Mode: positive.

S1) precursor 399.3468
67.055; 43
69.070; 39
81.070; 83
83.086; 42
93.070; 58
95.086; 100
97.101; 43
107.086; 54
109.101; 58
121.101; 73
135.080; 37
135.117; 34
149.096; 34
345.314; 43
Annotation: Fragments with one fitting formula: 149.096 C10H13O+, 135.117 C10H15+, 135.080 C9H11O+, 109.101 C8H13+, 107.086 C8H11+, 97.101 C7H13+, 95.086 C7H11+, 93.070 C7H9+. No formula scored well. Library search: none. Observed at 3375 s.

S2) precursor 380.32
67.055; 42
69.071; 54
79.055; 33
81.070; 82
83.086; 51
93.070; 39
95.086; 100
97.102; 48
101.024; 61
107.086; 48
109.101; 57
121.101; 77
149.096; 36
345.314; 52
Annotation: Fragments with one fitting formula: 149.096 C10H13O+, 109.101 C8H13+, 107.086 C8H11+, 101.024 C4H5O3+, 97.102 C7H13+, 95.086 C7H11+, 93.070 C7H9+. No formula scored well. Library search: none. Observed at 3381 s.

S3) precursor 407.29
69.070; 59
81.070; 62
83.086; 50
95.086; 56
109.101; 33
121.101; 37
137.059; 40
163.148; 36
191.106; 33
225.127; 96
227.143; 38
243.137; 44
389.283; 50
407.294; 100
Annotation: Fragments with one fitting formula: 163.148 C12H19+, 109.101 C8H13+, 95.086 C7H11+. No formula scored well. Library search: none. Observed at 3377 s.

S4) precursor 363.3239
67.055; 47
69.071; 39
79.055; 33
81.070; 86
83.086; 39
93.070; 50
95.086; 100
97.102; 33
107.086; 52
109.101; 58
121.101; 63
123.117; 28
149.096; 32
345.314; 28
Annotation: Fragments with one fitting formula: 149.096 C10H13O+, 123.117 C9H15+, 109.101 C8H13+, 107.086 C8H11+, 97.102 C7H13+, 95.086 C7H11+, 93.070 C7H9+. No formula scored well. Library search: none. Observed at 3379 s.

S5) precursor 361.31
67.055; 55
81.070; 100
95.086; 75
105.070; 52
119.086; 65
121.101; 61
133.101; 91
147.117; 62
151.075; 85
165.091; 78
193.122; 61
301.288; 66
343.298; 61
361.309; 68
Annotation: Fragments with one fitting formula: 147.117 C11H15+, 133.101 C10H13+, 119.086 C9H11+, 105.070 C8H9+, 95.086 C7H11+. No formula scored well. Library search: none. Observed at 3381 s.

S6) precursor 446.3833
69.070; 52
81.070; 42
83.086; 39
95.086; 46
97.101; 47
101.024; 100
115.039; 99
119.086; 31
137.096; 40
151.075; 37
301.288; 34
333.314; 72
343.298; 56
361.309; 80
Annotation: Fragments with one fitting formula: 137.096 C9H13O+, 119.086 C9H11+, 115.039 C5H7O3+, 101.024 C4H5O3+, 97.101 C7H13+, 95.086 C7H11+. No formula scored well. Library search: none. Observed at 3377 s.

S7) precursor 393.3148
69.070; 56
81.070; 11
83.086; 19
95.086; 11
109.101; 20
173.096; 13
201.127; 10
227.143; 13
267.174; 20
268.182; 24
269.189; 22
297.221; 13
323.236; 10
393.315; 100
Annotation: Fragments with one fitting formula: 109.101 C8H13+, 95.086 C7H11+. No formula scored well. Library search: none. Observed at 3375 s.

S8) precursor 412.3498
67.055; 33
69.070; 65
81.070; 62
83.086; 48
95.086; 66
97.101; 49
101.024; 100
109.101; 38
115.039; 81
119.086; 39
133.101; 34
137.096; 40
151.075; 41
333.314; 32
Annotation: Fragments with one fitting formula: 137.096 C9H13O+, 133.101 C10H13+, 119.086 C9H11+, 115.039 C5H7O3+, 109.101 C8H13+, 101.024 C4H5O3+, 97.101 C7H13+, 95.086 C7H11+. No formula scored well. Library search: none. Observed at 3376 s.

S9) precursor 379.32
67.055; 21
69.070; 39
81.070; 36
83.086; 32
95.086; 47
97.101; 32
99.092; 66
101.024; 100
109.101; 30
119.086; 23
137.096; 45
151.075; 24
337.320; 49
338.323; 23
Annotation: Fragments with one fitting formula: 137.096 C9H13O+, 119.086 C9H11+, 109.101 C8H13+, 101.024 C4H5O3+, 99.092 C5H11N2+, 97.101 C7H13+, 95.086 C7H11+. No formula scored well. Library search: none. Observed at 3378 s.

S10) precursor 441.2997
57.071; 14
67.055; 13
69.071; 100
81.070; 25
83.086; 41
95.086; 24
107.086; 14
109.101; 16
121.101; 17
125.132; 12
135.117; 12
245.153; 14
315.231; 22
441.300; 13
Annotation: Fragments with one fitting formula: 135.117 C10H15+, 125.132 C9H17+, 109.101 C8H13+, 107.086 C8H11+, 95.086 C7H11+. No formula scored well. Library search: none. Observed at 3382 s.

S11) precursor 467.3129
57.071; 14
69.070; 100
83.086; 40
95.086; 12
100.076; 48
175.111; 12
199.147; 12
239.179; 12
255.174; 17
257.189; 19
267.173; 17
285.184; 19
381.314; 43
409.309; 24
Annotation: Fragments with one fitting formula: 100.076 C5H10NO+, 95.086 C7H11+. No formula scored well. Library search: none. Observed at 3380 s.

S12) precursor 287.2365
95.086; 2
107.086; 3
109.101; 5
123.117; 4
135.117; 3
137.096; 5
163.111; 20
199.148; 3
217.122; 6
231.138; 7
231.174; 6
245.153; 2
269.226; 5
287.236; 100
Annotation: Fragments with one fitting formula: 163.111 C11H15O+, 137.096 C9H13O+, 135.117 C10H15+, 123.117 C9H15+, 109.101 C8H13+, 107.086 C8H11+, 95.086 C7H11+. No formula scored well. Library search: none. Observed at 3375 s.

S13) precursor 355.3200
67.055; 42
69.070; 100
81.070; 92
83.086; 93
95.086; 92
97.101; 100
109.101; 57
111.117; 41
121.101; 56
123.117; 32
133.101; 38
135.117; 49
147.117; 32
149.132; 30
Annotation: Fragments with one fitting formula: 149.132 C11H17+, 147.117 C11H15+, 135.117 C10H15+, 133.101 C10H13+, 123.117 C9H15+, 111.117 C8H15+, 109.101 C8H13+, 97.101 C7H13+, 95.086 C7H11+. No formula scored well. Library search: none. Observed at 3381 s.

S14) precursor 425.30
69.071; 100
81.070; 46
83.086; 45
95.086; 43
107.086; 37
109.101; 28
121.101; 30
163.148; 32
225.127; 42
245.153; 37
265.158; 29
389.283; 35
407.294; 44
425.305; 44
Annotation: Fragments with one fitting formula: 163.148 C12H19+, 109.101 C8H13+, 107.086 C8H11+, 95.086 C7H11+. No formula scored well. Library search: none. Observed at 3374 s.

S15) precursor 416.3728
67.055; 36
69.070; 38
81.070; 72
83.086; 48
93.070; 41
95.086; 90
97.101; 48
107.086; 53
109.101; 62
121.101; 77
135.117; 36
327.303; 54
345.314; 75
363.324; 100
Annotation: Fragments with one fitting formula: 135.117 C10H15+, 109.101 C8H13+, 107.086 C8H11+, 97.101 C7H13+, 95.086 C7H11+, 93.070 C7H9+. No formula scored well. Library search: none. Observed at 3377 s.

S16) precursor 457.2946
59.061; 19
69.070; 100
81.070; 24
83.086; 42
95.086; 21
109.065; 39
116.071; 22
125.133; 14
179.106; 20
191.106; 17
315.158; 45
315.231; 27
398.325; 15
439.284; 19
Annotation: Fragments with one fitting formula: 125.133 C9H17+, 116.071 C5H10NO2+, 109.065 C7H9O+, 95.086 C7H11+. No formula scored well. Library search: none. Observed at 3383 s.

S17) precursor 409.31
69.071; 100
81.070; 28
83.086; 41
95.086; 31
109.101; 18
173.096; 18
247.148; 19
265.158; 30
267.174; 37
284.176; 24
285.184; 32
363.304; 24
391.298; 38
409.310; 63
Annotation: Fragments with one fitting formula: 109.101 C8H13+, 95.086 C7H11+. No formula scored well. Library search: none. Observed at 3384 s.

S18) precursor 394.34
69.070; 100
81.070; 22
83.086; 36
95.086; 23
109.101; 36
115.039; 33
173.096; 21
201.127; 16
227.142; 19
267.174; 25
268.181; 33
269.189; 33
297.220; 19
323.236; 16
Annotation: Fragments with one fitting formula: 115.039 C5H7O3+, 109.101 C8H13+, 95.086 C7H11+. No formula scored well. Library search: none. Observed at 3383 s.

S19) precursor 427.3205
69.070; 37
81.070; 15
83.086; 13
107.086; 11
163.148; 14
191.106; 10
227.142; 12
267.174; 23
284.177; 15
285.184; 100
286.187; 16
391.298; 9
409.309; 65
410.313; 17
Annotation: Fragments with one fitting formula: 163.148 C12H19+, 107.086 C8H11+, 83.086 C6H11+. No formula scored well. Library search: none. Observed at 3371 s.

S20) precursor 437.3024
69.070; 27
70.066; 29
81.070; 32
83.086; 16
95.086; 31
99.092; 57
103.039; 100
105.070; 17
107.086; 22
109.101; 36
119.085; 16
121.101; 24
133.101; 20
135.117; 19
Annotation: Fragments with one fitting formula: 135.117 C10H15+, 133.101 C10H13+, 119.085 C9H11+, 109.101 C8H13+, 107.086 C8H11+, 105.070 C8H9+, 103.039 C4H7O3+, 99.092 C5H11N2+, 95.086 C7H11+, 83.086 C6H11+. No formula scored well. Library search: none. Observed at 3379 s.

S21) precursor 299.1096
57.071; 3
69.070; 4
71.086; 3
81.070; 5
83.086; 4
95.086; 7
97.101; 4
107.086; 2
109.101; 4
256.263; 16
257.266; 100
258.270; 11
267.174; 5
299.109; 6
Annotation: Fragments with one fitting formula: 95.086 C7H11+, 81.070 C6H9+. No formula scored well. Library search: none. Observed at 3373 s.

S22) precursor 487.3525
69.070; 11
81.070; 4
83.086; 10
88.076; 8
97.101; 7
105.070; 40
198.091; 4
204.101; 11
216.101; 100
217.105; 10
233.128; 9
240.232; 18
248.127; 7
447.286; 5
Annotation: Fragments with one fitting formula: 105.070 C8H9+, 97.101 C7H13+. No formula scored well. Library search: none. Observed at 3372 s.

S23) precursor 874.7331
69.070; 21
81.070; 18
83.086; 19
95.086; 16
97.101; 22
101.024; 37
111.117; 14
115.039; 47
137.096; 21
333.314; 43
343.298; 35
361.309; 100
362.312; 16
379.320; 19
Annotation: Fragments with one fitting formula: 137.096 C9H13O+, 115.039 C5H7O3+, 111.117 C8H15+, 101.024 C4H5O3+, 97.101 C7H13+, 95.086 C7H11+. No formula scored well. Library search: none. Observed at 3383 s.

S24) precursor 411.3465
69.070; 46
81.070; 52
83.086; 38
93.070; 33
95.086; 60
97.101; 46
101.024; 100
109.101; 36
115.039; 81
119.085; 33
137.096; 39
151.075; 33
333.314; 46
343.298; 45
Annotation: Fragments with one fitting formula: 137.096 C9H13O+, 119.085 C9H11+, 115.039 C5H7O3+, 109.101 C8H13+, 101.024 C4H5O3+, 97.101 C7H13+, 95.086 C7H11+, 93.070 C7H9+. No formula scored well. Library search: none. Observed at 3384 s.

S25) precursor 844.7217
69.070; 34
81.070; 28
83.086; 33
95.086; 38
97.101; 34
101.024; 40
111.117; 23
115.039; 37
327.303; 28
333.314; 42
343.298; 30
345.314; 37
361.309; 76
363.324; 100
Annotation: Fragments with one fitting formula: 115.039 C5H7O3+, 111.117 C8H15+, 101.024 C4H5O3+, 97.101 C7H13+, 95.086 C7H11+. No formula scored well. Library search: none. Observed at 3380 s.

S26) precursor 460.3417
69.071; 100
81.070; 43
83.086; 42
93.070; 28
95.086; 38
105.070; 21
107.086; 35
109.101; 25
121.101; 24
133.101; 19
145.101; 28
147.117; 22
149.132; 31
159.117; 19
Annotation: Fragments with one fitting formula: 159.117 C12H15+, 149.132 C11H17+, 147.117 C11H15+, 145.101 C11H13+, 133.101 C10H13+, 109.101 C8H13+, 107.086 C8H11+, 105.070 C8H9+, 95.086 C7H11+, 93.070 C7H9+. No formula scored well. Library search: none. Observed at 3372 s.

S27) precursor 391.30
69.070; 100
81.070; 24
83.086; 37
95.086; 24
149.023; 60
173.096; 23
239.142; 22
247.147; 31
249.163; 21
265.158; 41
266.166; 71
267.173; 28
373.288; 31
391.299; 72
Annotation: Fragments with one fitting formula: 95.086 C7H11+, 83.086 C6H11+. No formula scored well. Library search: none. Observed at 3376 s.

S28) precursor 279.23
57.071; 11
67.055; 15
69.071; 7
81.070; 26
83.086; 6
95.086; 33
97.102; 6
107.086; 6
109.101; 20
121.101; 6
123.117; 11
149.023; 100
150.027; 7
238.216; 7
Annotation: Fragments with one fitting formula: 123.117 C9H15+, 109.101 C8H13+. No formula scored well. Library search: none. Observed at 3372 s.

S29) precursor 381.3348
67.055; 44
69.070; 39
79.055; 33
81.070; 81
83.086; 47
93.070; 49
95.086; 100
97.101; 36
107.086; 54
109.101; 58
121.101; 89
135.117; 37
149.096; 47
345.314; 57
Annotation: Fragments with one fitting formula: 149.096 C10H13O+, 135.117 C10H15+, 109.101 C8H13+, 107.086 C8H11+, 97.101 C7H13+, 95.086 C7H11+, 93.070 C7H9+. No formula scored well. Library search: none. Observed at 3373 s.

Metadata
Source: Aspergillus wentii
Mass spectrometer: Q Exactive
Study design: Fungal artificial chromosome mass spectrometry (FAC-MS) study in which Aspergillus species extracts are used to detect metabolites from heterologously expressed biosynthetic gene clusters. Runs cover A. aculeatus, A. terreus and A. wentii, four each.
Title: FAC-MS A terreus
